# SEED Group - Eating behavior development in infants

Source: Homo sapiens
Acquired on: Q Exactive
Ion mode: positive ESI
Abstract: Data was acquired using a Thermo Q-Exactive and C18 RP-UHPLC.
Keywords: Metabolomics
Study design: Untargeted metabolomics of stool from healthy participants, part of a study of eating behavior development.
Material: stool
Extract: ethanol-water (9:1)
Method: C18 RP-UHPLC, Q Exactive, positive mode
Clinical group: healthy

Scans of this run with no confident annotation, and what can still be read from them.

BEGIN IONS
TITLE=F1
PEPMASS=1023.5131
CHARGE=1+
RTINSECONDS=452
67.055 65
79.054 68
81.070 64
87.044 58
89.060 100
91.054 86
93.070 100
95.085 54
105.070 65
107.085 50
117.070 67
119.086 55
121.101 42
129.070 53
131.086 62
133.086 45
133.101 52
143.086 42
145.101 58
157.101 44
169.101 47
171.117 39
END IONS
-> Small ions: 171.117 C13H15+, 169.101 C13H13+, 157.101 C12H13+, 145.101 C11H13+, 143.086 C11H11+, 131.086 C10H11+, 129.070 C10H9+, 121.101 C9H13+, 119.086 C9H11+, 117.070 C9H9+, 107.085 C8H11+, 105.070 C8H9+, 95.085 C7H11+, 93.070 C7H9+, 91.054 C7H7+, 89.060 C4H9O2+, 87.044 C4H7O2+, 81.070 C6H9+, 79.054 C6H7+, 67.055 C5H7+. Commonly read as 91.054 (benzyl or tropylium), 89.060 (polyethylene glycol unit), though other structures fit.

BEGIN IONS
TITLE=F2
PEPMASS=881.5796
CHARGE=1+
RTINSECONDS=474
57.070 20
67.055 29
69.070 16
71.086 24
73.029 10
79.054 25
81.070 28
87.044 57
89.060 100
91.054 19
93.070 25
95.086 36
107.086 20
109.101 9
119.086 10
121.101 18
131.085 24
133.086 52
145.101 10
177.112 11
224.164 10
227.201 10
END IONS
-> Small ions: 145.101 C11H13+, 131.085 C10H11+, 121.101 C9H13+, 119.086 C9H11+, 109.101 C8H13+, 107.086 C8H11+, 95.086 C7H11+, 93.070 C7H9+, 91.054 C7H7+, 89.060 C4H9O2+, 87.044 C4H7O2+, 81.070 C6H9+, 79.054 C6H7+, 73.029 C3H5O2+, 71.086 C5H11+, 69.070 C5H9+, 67.055 C5H7+, 57.070 C4H9+. Commonly read as 91.054 (benzyl or tropylium), 89.060 (polyethylene glycol unit), though other structures fit.

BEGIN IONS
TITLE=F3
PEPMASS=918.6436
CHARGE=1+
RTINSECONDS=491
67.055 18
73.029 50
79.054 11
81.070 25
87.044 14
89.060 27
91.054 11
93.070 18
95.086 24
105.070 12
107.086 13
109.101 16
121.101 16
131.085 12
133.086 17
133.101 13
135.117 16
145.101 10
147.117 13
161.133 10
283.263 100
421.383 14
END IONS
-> Small ions: 161.133 C12H17+, 147.117 C11H15+, 145.101 C11H13+, 135.117 C10H15+, 131.085 C10H11+, 121.101 C9H13+, 109.101 C8H13+, 107.086 C8H11+, 105.070 C8H9+, 95.086 C7H11+, 93.070 C7H9+, 91.054 C7H7+, 89.060 C4H9O2+, 87.044 C4H7O2+, 81.070 C6H9+, 79.054 C6H7+, 73.029 C3H5O2+, 67.055 C5H7+. Commonly read as 89.060 (polyethylene glycol unit), though other structures fit.

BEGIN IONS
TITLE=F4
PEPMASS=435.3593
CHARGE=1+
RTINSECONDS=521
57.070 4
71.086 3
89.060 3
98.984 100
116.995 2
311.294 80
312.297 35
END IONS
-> [M+H]+ of C24H51O4P; a weak lead is didodecyl hydrogen phosphate, CCCCCCCCCCCCOP(=O)(O)OCCCCCCCCCCCC or something close to it.

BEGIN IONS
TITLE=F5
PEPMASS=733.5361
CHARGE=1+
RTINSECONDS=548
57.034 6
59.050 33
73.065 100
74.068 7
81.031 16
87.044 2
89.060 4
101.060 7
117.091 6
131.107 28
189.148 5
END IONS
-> Small ions: 131.107 C7H15O2+, 117.091 C6H13O2+, 101.060 C5H9O2+, 73.065 C4H9O+, 59.050 C3H7O+, 57.034 C3H5O+.

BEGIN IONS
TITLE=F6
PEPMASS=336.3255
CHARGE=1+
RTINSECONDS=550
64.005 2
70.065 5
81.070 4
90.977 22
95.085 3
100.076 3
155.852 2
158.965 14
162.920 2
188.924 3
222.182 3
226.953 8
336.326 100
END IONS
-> Ion formula C22H42NO+; adduct and structure open. This scan alone may not settle the call.

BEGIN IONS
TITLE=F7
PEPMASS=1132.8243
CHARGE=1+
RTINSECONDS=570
59.049 9 C3H7O+
67.055 11 C5H7+
69.070 6 C5H9+
89.060 14 C4H9O2+
95.085 10 C7H11+
107.086 7 C8H11+
133.087 9
199.169 66 C12H23O2+
202.858 6
227.200 81 C14H27O2+
252.112 7
255.231 100 C16H31O2+
283.263 56 C18H35O2+
407.839 6
530.122 8
578.530 8
688.112 6
END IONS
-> Best ion formula, uncertain: C58H118NO19+.
Ranked candidates for C58H114O19 [M+NH4]+: CCCCCCCCCCCCCC(=O)OCCOCCOCCOCCOCCOCCOCCOCCOCCOCCOCCOCCOCCOCCOCCOCCOC(=O)CCCCCCCCCCC (in silico) (0.16) | something else (0.84)
